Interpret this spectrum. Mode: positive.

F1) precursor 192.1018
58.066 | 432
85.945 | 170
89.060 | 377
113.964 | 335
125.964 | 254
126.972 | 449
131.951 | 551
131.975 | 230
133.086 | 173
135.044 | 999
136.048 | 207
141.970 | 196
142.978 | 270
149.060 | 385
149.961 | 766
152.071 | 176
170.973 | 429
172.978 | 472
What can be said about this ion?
Main product ions: 152.071 C8H10NO2+, 149.060 C9H9O2+, 135.044 C8H7O2+, 58.066 C3H8N+. The ion is C11H14NO2+. Some main peaks are unassigned, so the spectrum may be mixed. Elutes at 142 s.

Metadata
Instrument: Q Exactive
Run type: blank
Dataset: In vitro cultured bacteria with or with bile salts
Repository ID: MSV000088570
